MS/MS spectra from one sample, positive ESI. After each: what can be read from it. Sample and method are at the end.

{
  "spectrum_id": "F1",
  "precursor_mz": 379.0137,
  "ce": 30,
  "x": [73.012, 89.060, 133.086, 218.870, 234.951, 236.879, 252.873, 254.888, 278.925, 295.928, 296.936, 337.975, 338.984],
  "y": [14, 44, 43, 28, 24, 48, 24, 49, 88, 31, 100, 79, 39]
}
Reads as inorganic or metal-containing ion. Retention time: 1184 s.

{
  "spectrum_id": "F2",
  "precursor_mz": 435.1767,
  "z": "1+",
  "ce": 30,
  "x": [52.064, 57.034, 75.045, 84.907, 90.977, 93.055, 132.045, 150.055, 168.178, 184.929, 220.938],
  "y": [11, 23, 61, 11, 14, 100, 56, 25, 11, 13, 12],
  "label": ["", "C3H5O+", "C3H7O2+", "", "", "C3H9O3+", "C8H6NO+", "C8H8NO2+", "", "", ""]
}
Ion formula probably C21H27N2O8+. Retention time: 1188 s.
Candidates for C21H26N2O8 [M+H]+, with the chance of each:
  O=C(Nc1ccc(Cc2ccc(NC(=O)OCC(O)CO)cc2)cc1)OCC(O)CO (in silico) 0.18
  not listed 0.82

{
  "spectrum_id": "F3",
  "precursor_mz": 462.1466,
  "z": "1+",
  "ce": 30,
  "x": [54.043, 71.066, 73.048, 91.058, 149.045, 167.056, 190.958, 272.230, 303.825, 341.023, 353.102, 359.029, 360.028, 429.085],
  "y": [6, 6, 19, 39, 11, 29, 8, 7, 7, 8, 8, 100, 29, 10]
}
Reads as siloxane background ion. Retention time: 1188 s.

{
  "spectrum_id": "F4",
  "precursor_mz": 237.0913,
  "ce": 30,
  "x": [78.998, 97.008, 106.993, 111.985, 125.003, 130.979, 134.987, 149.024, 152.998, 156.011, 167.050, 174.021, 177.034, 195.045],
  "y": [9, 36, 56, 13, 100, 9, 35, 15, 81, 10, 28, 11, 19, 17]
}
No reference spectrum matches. Formula: undetermined. The spectrum may be mixed. Retention time: 1207 s.

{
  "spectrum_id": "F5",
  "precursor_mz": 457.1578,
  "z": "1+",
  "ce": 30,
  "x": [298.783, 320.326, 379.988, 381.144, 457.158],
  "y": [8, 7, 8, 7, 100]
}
Ion formula C21H26N2NaO8+; adduct and structure open. Another ion of the same compound would help confirm this. Retention time: 1186 s.

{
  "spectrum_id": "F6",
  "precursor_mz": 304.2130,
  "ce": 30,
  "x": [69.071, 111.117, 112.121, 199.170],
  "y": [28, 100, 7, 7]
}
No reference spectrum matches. Formula: undetermined. The spectrum may be mixed. Retention time: 1207 s.

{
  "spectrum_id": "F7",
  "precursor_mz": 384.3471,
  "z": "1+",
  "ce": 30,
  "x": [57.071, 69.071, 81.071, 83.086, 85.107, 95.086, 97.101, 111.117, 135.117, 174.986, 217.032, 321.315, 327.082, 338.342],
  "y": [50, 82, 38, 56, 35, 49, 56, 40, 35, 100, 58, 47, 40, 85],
  "label": ["C4H9+", "C5H9+", "C6H9+", "C6H11+", "", "C7H11+", "C7H13+", "C8H15+", "C10H15+", "", "", "", "", "C22H44NO+ loss of CH2O2"]
}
Likely formula C23H45NO3 ([M+H]+, ion C23H46NO3+). Retention time: 1217 s.
Candidates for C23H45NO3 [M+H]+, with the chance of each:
  23-amino-23-oxotricosanoic acid, NC(=O)CCCCCCCCCCCCCCCCCCCCCC(=O)O 0.27
  not listed 0.73

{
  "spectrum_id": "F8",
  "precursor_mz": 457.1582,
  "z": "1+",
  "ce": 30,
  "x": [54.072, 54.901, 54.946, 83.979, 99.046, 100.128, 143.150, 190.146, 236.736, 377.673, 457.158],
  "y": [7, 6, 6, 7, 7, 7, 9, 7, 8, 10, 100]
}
Ion formula C21H26N2NaO8+; adduct and structure open. Another ion of the same compound would help confirm this. Retention time: 1203 s.

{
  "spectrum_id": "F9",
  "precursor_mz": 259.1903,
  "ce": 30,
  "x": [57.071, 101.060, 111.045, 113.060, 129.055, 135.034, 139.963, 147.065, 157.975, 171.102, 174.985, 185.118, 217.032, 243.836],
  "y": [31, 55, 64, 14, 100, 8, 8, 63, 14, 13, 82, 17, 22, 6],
  "label": ["C4H9+", "C5H9O2+", "C6H7O2+", "C6H9O2+", "C6H9O3+", "", "", "C6H11O4+", "", "C9H15O3+ loss of C5H12O", "", "C10H17O3+ loss of C4H10O", "", ""]
}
Tentatively dibutyladipate, CCCCOC(=O)CCCCC(=O)OCCCC (C14H26O4, [M+H]+). Likely class: Fatty Acyls. Retention time: 1202 s.
Candidates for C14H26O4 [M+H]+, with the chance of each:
  dibutyladipate, CCCCOC(=O)CCCCC(=O)OCCCC 0.55
  Diisobutyl adipate, CC(C)COC(=O)CCCCC(=O)OCC(C)C 0.19
  not listed 0.26

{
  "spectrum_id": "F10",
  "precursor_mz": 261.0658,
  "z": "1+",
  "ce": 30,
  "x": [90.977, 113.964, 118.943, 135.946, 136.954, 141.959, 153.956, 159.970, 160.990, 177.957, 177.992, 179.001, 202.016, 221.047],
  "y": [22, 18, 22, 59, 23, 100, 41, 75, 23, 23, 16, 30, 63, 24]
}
Probably not a sample metabolite as such: iron adduct ion, FeC9H19NO4+. Retention time: 1204 s.

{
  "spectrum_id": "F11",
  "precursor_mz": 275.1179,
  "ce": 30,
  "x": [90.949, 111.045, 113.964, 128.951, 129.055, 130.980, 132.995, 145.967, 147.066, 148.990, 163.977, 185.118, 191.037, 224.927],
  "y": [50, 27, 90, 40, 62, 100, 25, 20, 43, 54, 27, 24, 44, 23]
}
Probably not a sample metabolite as such: iron adduct ion, FeC11H25NO3+. Retention time: 1214 s.

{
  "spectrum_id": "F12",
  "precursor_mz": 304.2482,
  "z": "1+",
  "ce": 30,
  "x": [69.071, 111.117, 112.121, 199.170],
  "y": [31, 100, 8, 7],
  "label": ["C5H9+", "C8H15+", "", "C12H23O2+"]
}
Likely 2,2,4-Trimethyl-1,3-pentadienol diisobutyrate, CC(C)C(=O)OCC(C)(C)C(OC(=O)C(C)C)C(C)C (C16H30O4, [M+NH4]+). Likely class: Carboxylic acids and derivatives. Retention time: 1207 s.
Candidates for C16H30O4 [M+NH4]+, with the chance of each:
  2,2,4-Trimethyl-1,3-pentadienol diisobutyrate, CC(C)C(=O)OCC(C)(C)C(OC(=O)C(C)C)C(C)C 0.87
  (3-butanoyloxy-2,2,4-trimethylpentyl) butanoate, CCCC(=O)OCC(C)(C)C(OC(=O)CCC)C(C)C 0.04
  not listed 0.09

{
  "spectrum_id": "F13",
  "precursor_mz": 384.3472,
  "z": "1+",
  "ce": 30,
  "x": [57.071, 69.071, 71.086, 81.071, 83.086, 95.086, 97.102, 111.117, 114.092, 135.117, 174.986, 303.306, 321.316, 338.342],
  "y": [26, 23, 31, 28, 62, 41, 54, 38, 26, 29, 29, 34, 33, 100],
  "label": ["C4H9+", "C5H9+", "C5H11+", "C6H9+", "C6H11+", "C7H11+", "C7H13+", "C8H15+", "C6H12NO+", "C10H15+", "", "C22H39+ loss of CH7NO3", "C22H41O+ loss of CH5NO2", ""]
}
Likely formula C23H45NO3 ([M+H]+, ion C23H46NO3+). Retention time: 1199 s.
Candidates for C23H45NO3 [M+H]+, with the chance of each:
  23-amino-23-oxotricosanoic acid, NC(=O)CCCCCCCCCCCCCCCCCCCCCC(=O)O 0.14
  not listed 0.86

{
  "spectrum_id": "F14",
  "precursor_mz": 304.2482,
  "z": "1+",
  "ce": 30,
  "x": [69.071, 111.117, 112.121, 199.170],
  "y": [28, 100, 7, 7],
  "label": ["C5H9+", "C8H15+", "", "C12H23O2+"]
}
Likely 2,2,4-Trimethyl-1,3-pentadienol diisobutyrate, CC(C)C(=O)OCC(C)(C)C(OC(=O)C(C)C)C(C)C (C16H30O4, [M+NH4]+). Likely class: Carboxylic acids and derivatives. Retention time: 1190 s.
Candidates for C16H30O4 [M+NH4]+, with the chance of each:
  2,2,4-Trimethyl-1,3-pentadienol diisobutyrate, CC(C)C(=O)OCC(C)(C)C(OC(=O)C(C)C)C(C)C 0.87
  (3-butanoyloxy-2,2,4-trimethylpentyl) butanoate, CCCC(=O)OCC(C)(C)C(OC(=O)CCC)C(C)C 0.04
  not listed 0.09

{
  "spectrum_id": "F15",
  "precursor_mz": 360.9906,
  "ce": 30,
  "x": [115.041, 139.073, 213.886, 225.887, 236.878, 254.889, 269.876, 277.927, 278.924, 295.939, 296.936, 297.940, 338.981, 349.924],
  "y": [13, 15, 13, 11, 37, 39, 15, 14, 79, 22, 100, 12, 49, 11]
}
Reads as inorganic or metal-containing ion. Retention time: 1185 s.

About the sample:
Study organism: Reticulitermes speratus
Instrument: Q Exactive
Sample: isolate: SQMC_MT552; organism: Reticulitermes speratus; tissue: Secondary queen midgut content; sex: female
Repository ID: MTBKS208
